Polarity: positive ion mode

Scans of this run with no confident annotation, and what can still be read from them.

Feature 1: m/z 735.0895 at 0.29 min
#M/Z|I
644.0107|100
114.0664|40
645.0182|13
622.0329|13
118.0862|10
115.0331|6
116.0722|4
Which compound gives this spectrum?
By mass alone: 118.0862 C5H12NO2+, 114.0664 C4H8N3O+. No confident formula. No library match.

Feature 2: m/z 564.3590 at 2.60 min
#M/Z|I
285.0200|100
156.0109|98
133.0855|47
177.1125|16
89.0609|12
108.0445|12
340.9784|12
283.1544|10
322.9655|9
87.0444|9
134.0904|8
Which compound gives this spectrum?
The ion is C24H54NO13+. Another ion of the same compound would help confirm this.

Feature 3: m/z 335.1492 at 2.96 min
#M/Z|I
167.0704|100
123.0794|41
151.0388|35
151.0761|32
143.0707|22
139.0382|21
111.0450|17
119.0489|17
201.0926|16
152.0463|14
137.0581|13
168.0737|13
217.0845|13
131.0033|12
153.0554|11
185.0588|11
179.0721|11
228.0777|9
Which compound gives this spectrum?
The ion is C18H23O6+. This scan alone may not settle the call. Estimated probability 0.96.
Possible structures for C18H22O6 [M+H]+ (probability): COC1(C)C(O)C(=O)C(C)=C2OCc3c(C)cc(O)c(C)c3OC21 (0.20) | something else (0.80)
Fragment ions: 111.0450 C6H7O2+ | 119.0489 C8H7O+ | 139.0382 C7H7O3+ | 143.0707 C7H11O3+ | 151.0388 C8H7O3+ | 151.0761 C9H11O2+ | 152.0463 C8H8O3+• | 153.0554 C8H9O3+ | 167.0704 C9H11O3+

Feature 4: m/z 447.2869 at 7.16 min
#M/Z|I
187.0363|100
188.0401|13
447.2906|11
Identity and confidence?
Ion C28H40NaO3+, likely [M+Na]+ of C28H40O3; structure open. Estimated probability 0.91.
Fragment ions: 187.0363 C9H8NaO3+ | 447.2906 C28H40NaO3+ precursor

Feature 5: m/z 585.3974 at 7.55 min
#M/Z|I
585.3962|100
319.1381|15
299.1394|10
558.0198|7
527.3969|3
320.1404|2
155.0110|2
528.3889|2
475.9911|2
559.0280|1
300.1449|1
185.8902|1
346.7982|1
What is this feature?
Likely CCCCCCCCCCCCCCCCCC(=O)OCCOCCOCCOCCOCCOCC(=O)O or a close isomer (C30H58O9, [M+Na]+).

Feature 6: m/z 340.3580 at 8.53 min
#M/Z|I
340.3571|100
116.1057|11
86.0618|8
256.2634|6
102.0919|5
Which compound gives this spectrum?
The ion is C22H46NO+.

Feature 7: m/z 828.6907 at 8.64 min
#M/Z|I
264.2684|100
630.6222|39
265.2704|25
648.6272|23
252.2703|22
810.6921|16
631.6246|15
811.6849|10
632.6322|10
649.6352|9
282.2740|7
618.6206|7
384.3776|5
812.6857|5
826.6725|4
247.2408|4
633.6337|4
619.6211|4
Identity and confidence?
Likely the lipid HexCer 42:1;O3 (C48H93NO9, [M+H]+). This scan alone may not settle the call. Estimated probability 0.82.
Fragment ions: 264.2684 C18H34N+ | 618.6206 C41H80NO2+ | 632.6322 C42H82NO2+ | 648.6272 C42H82NO3+

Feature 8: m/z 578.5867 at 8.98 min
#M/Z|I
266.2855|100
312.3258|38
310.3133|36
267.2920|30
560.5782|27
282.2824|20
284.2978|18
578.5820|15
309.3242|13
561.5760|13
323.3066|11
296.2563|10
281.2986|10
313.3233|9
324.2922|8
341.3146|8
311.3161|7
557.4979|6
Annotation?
The ion is C38H76NO2+.
